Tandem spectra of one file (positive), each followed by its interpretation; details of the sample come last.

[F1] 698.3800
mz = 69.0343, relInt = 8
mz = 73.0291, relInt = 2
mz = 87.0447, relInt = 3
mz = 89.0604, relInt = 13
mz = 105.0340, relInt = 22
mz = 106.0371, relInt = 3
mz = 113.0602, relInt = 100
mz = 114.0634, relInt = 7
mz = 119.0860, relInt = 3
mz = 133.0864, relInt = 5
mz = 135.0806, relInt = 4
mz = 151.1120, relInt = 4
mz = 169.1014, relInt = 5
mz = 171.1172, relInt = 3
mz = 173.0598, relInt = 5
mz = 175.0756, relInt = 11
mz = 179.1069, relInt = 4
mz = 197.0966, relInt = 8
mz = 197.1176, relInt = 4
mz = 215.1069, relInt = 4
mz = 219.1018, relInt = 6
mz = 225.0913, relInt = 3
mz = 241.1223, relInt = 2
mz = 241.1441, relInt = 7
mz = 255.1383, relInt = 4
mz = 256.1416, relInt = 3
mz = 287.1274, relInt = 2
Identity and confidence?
Candidate ion formulas, none certain: C32H60NO13S+ 0.14. Small ions: 169.1014 C13H13+, 113.0602 C6H9O2+, 89.0604 C4H9O2+, 69.0343 C4H5O+. Eluted at 14.7 min.

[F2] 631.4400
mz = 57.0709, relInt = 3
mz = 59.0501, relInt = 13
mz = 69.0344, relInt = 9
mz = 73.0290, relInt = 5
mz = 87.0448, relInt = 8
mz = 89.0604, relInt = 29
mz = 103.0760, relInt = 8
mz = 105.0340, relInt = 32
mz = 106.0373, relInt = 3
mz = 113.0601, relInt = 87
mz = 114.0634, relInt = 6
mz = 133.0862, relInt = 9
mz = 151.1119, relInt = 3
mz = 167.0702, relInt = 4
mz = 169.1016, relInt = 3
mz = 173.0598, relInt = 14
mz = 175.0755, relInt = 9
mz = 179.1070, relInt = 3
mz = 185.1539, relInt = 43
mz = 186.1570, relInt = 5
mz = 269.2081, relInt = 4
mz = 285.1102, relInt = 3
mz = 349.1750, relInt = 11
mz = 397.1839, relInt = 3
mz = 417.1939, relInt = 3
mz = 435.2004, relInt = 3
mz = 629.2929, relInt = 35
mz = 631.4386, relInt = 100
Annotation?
Tentatively CCCCCCCCCCCCCCCC(=O)OCCOCCOCCOCCOCCOCCOCCOCCO or a related isomer (C32H64O10, [M+Na]+). This ion alone may not settle the call. (p = 0.56). Eluted at 14.8 min.
Peak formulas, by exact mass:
- 59.0501 = C3H7O+
- 69.0344 = C4H5O+
- 73.0290 = C3H5O2+
- 87.0448 = C4H7O2+
- 89.0604 = C4H9O2+
- 103.0760 = C5H11O2+
- 105.0340 = C7H5O+
- 113.0601 = C6H9O2+
- 167.0702 = C9H11O3+
- 173.0598 = C11H9O2+
- 175.0755 = C11H11O2+
- 185.1539 = C11H21O2+
- 631.4386 = C32H64NaO10+ precursor

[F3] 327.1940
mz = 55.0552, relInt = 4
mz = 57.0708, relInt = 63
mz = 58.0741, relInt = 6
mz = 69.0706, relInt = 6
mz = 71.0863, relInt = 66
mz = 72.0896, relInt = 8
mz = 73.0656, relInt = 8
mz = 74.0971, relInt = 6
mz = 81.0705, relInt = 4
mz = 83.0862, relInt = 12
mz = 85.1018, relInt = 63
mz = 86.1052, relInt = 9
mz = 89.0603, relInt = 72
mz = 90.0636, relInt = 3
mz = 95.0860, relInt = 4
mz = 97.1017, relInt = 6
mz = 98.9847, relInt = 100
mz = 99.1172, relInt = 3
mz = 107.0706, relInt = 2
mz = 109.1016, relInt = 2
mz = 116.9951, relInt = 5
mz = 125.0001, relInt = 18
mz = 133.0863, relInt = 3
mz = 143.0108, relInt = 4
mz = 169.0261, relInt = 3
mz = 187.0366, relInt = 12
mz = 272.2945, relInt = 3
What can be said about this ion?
Likely 2-(2-decoxyethoxy)ethyl dihydrogen phosphate, CCCCCCCCCCOCCOCCOP(=O)(O)O or a close isomer (C14H31O6P, [M+H]+). Class: Organic phosphoric acids and derivatives. (p = 0.72). Eluted at 14.6 min.
Possible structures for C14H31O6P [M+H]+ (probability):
- 0.72 2-(2-decoxyethoxy)ethyl dihydrogen phosphate, CCCCCCCCCCOCCOCCOP(=O)(O)O
- 0.28 other
Peak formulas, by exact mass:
- 57.0708 = C4H9+
- 69.0706 = C5H9+
- 71.0863 = C5H11+
- 73.0656 = C4H9O+
- 83.0862 = C6H11+
- 85.1018 = C6H13+
- 89.0603 = C4H9O2+
- 97.1017 = C7H13+
- 98.9847 = H4O4P+
- 125.0001 = C2H6O4P+
- 187.0366 = C4H12O6P+

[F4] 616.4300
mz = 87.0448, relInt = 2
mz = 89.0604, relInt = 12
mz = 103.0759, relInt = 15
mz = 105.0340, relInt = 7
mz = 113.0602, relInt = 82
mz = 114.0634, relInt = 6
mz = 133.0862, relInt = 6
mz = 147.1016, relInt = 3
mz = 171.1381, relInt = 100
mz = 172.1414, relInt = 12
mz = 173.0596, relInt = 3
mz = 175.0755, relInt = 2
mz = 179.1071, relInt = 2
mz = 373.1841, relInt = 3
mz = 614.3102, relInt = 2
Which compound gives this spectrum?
Small ions: 113.0602 C6H9O2+, 103.0759 C5H11O2+, 89.0604 C4H9O2+. Eluted at 14.6 min.

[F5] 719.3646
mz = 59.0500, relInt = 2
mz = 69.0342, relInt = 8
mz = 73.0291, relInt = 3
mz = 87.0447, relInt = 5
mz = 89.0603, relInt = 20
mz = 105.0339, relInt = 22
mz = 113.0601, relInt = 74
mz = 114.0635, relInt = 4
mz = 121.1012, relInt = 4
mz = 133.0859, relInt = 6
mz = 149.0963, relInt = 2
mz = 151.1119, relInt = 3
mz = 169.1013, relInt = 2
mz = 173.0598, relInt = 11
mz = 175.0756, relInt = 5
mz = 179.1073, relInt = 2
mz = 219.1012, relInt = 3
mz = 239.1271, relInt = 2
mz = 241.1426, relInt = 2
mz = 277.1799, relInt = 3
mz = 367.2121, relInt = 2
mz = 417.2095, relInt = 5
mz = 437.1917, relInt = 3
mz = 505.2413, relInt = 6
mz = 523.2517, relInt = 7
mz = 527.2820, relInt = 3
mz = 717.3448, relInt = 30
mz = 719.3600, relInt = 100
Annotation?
Small ions: 121.1012 C9H13+, 89.0603 C4H9O2+, 87.0447 C4H7O2+, 69.0342 C4H5O+. Eluted at 14.6 min.

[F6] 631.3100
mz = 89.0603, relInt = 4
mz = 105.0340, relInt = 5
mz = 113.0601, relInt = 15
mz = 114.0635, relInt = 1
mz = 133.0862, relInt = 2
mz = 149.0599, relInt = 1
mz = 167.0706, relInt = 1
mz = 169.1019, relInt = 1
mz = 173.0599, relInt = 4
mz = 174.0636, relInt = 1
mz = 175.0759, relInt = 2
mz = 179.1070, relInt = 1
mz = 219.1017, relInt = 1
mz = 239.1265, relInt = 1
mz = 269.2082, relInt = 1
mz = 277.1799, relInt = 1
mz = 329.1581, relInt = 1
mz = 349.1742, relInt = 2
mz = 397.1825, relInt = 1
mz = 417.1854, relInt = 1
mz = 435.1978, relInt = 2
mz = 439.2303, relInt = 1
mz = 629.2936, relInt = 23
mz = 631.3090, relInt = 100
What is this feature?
Small ions: 113.0601 C6H9O2+, 89.0603 C4H9O2+. Eluted at 14.9 min.

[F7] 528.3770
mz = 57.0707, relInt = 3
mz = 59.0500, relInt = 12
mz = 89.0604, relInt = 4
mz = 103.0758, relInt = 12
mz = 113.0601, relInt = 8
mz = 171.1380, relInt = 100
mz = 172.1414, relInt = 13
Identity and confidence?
Ion C25H54NO10+, likely [M+NH4]+ of C25H50O10; structure open. (p = 0.84). Eluted at 14.8 min.
Possible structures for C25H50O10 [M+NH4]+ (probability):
- 0.53 CCCCCCCC(=O)OCCOCCOCCOCCOCCOCCOCCOCCOC
- 0.47 other
Peak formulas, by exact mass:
- 59.0500 = C3H7O+
- 103.0758 = C5H11O2+
- 113.0601 = C6H9O2+
- 171.1380 = C10H19O2+

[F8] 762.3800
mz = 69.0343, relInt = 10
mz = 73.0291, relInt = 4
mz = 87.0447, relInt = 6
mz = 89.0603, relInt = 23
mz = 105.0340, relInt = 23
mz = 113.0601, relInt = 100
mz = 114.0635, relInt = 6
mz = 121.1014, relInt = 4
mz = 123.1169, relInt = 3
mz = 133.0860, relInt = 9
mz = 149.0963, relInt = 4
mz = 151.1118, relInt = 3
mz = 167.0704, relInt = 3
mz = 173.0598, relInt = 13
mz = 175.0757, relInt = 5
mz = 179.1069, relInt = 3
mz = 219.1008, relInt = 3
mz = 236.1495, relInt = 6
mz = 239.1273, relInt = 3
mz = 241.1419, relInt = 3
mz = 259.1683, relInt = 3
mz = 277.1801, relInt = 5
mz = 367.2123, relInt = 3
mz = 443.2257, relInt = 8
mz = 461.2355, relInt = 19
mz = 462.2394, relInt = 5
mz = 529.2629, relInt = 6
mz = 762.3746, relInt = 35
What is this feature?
Small ions: 113.0601 C6H9O2+, 89.0603 C4H9O2+, 87.0447 C4H7O2+, 69.0343 C4H5O+. Eluted at 14.6 min.

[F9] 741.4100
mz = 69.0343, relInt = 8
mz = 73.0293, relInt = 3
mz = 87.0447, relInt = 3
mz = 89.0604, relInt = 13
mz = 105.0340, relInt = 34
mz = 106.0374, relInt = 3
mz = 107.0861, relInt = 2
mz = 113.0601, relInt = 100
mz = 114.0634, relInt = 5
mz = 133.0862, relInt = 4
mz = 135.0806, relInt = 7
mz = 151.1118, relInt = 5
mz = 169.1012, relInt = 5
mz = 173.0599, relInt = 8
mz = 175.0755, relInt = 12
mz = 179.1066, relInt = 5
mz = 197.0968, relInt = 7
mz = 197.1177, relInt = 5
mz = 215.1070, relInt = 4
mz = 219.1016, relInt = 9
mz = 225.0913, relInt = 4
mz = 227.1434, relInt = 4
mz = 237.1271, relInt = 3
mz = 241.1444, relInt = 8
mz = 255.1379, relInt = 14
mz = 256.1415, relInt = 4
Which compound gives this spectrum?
Candidate ion formulas, none certain: C38H61O14+ 0.15. Small ions: 113.0601 C6H9O2+, 89.0604 C4H9O2+, 69.0343 C4H5O+. Eluted at 14.6 min.

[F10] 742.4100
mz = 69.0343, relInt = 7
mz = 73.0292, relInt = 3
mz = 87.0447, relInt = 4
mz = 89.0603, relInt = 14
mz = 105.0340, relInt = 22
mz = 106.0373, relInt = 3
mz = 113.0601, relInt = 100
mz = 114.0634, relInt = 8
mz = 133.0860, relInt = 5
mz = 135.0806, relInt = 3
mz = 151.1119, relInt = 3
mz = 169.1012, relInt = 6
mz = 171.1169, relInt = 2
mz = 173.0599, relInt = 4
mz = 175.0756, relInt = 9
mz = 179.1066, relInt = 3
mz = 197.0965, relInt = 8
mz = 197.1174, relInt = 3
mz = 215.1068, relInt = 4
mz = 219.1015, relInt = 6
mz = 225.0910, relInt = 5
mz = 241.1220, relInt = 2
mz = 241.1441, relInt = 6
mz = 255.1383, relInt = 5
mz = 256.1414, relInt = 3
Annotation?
Small ions: 169.1012 C13H13+, 113.0601 C6H9O2+, 89.0603 C4H9O2+, 69.0343 C4H5O+. Eluted at 14.6 min.

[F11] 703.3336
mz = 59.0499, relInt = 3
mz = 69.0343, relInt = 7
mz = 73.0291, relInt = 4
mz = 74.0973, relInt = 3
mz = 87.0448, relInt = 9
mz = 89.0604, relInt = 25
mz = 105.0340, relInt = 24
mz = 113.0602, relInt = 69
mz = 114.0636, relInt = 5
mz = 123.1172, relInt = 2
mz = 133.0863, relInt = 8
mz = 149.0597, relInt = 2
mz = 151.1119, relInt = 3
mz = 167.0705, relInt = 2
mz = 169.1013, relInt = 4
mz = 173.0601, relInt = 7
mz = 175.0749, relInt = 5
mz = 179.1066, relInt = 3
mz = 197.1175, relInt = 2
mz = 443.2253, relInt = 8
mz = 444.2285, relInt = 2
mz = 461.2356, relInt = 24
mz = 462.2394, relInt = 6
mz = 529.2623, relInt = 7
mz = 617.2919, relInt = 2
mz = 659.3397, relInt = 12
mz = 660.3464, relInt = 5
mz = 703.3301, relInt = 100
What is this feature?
Candidate ion formulas, none certain: C35H52NaO13+ 0.08. Small ions: 169.1013 C13H13+, 113.0602 C6H9O2+, 89.0604 C4H9O2+, 87.0448 C4H7O2+, 73.0291 C3H5O2+, 69.0343 C4H5O+. Eluted at 14.7 min.

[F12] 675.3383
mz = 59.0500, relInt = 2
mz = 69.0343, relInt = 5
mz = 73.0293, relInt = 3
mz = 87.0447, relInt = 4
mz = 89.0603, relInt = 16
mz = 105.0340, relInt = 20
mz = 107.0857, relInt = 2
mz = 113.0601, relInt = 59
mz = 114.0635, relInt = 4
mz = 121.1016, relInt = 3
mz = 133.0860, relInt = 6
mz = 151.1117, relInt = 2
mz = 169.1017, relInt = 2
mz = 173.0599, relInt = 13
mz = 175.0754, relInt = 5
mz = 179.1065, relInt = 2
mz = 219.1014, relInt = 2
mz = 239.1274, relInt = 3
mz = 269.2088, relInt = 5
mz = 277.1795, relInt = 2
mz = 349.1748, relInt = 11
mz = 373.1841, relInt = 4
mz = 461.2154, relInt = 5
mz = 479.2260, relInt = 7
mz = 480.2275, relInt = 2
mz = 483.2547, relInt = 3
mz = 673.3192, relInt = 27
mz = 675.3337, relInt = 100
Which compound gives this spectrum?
Small ions: 121.1016 C9H13+, 113.0601 C6H9O2+, 89.0603 C4H9O2+, 87.0447 C4H7O2+, 73.0293 C3H5O2+, 69.0343 C4H5O+. Eluted at 14.7 min.

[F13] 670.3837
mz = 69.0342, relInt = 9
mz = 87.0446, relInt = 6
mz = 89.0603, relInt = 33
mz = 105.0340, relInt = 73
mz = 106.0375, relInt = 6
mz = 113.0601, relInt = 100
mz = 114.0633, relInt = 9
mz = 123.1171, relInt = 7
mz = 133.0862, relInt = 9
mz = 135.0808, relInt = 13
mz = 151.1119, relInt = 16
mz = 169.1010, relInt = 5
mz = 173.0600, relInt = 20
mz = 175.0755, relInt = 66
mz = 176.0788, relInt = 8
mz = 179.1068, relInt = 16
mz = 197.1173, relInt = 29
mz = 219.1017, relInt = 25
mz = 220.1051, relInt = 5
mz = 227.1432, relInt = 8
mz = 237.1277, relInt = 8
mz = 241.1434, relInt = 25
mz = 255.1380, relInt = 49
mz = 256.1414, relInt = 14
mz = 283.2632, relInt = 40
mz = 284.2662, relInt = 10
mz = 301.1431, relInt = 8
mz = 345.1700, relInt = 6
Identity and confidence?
Small ions: 123.1171 C9H15+, 113.0601 C6H9O2+, 89.0603 C4H9O2+, 87.0446 C4H7O2+, 69.0342 C4H5O+. Eluted at 14.8 min.

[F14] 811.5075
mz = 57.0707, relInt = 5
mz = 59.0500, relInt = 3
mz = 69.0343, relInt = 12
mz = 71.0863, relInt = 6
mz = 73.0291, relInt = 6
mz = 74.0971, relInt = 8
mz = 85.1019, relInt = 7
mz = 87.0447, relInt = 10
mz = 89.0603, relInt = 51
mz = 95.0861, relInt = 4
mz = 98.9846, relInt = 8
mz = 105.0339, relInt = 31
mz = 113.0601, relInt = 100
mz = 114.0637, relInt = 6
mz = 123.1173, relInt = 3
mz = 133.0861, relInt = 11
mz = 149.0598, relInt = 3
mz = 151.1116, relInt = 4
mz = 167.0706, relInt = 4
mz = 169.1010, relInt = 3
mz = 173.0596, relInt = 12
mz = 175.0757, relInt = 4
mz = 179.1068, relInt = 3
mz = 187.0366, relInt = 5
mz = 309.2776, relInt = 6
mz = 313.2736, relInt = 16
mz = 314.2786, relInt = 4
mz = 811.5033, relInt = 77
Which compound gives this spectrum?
Small ions: 113.0601 C6H9O2+, 89.0603 C4H9O2+, 87.0447 C4H7O2+, 85.1019 C6H13+, 74.0971 C4H12N+, 73.0291 C3H5O2+, 71.0863 C5H11+, 69.0343 C4H5O+, 57.0707 C4H9+. Eluted at 14.8 min.

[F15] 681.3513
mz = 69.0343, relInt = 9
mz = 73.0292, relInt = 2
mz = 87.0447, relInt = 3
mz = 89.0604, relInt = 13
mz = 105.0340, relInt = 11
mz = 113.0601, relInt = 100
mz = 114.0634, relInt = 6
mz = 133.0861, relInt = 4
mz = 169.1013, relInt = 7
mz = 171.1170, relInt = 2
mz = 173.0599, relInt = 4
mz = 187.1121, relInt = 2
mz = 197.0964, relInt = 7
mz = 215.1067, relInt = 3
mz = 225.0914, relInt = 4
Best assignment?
Candidate ion formulas, none certain: C35H53O13+ 0.28. Small ions: 169.1013 C13H13+, 113.0601 C6H9O2+, 89.0604 C4H9O2+, 69.0343 C4H5O+. Eluted at 14.7 min.

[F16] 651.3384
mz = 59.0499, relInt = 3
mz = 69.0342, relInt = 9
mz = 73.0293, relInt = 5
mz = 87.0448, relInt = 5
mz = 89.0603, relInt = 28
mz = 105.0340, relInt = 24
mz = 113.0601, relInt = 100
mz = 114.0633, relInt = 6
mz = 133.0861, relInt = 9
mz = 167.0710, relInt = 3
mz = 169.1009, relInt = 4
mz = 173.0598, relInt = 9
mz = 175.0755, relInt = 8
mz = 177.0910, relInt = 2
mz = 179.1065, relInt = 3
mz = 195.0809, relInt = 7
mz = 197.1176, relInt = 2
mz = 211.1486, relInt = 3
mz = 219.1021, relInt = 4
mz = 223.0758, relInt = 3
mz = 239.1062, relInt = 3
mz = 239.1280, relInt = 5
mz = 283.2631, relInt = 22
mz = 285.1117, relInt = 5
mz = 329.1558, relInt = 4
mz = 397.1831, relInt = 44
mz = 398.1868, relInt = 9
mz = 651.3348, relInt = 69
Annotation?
Small ions: 113.0601 C6H9O2+, 89.0603 C4H9O2+, 87.0448 C4H7O2+, 73.0293 C3H5O2+, 69.0342 C4H5O+. Eluted at 14.6 min.

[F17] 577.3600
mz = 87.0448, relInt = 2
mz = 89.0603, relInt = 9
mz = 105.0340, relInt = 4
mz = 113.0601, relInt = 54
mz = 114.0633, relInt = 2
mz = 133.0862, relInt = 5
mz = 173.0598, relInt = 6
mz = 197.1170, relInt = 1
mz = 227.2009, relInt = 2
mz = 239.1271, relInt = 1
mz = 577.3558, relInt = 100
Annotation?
Ion C27H54NaO11+, likely [M+Na]+ of C27H54O11; structure open. Class: Fatty Acyls. This ion alone may not settle the call. (p = 0.87). Eluted at 14.7 min.
Peak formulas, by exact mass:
- 89.0603 = C4H9O2+
- 105.0340 = C7H5O+
- 113.0601 = C6H9O2+
- 173.0598 = C11H9O2+
- 577.3558 = C27H54NaO11+ precursor

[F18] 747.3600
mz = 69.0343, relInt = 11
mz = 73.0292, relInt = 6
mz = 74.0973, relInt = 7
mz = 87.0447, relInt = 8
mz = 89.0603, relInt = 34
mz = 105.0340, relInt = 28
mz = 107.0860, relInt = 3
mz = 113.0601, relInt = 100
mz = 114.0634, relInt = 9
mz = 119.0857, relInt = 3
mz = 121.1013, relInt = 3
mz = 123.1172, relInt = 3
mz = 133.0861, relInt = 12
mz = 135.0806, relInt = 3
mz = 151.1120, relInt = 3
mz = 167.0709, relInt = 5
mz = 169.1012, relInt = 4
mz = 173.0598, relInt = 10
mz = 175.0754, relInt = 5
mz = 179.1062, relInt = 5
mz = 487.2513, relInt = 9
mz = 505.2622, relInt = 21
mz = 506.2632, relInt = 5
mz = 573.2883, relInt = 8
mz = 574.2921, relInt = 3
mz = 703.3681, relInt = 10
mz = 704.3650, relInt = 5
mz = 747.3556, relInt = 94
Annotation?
Small ions: 113.0601 C6H9O2+, 89.0603 C4H9O2+, 87.0447 C4H7O2+, 74.0973 C4H12N+, 73.0292 C3H5O2+, 69.0343 C4H5O+. Eluted at 14.6 min.

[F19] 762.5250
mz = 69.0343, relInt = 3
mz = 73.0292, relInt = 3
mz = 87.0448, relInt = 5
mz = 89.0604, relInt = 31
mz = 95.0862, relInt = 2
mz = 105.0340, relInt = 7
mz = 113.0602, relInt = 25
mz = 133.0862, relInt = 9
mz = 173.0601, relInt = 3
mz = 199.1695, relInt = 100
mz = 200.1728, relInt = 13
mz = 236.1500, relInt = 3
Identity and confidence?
[M+NH4]+ of C36H72O15; best candidate, uncertain: CCCCCCCCCC(=O)OCCOCCOCCOCCOCCOCCOCCOCCOCCOCCOCCOCCOCCO. Class: Fatty Acyls. (p = 0.69). Eluted at 14.9 min.
Possible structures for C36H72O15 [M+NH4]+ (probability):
- 0.69 CCCCCCCCCC(=O)OCCOCCOCCOCCOCCOCCOCCOCCOCCOCCOCCOCCOCCO
- 0.31 other
Peak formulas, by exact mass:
- 87.0448 = C4H7O2+
- 89.0604 = C4H9O2+
- 105.0340 = C7H5O+
- 113.0602 = C6H9O2+
- 199.1695 = C12H23O2+

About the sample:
Organism: Theonella swinhoei
Mass spectrometer: Q Exactive
Study design: Extracts of whole Theonella swinhoei (yellow chemotype) sponge were compared with two Entotheonella-enriched cell fractions obtained by differential centrifugation. The aim is to link the sponge's polyketides and modified peptides to the Entotheonella symbiont.
Sample metadata: strain: yellow chemotype
Title: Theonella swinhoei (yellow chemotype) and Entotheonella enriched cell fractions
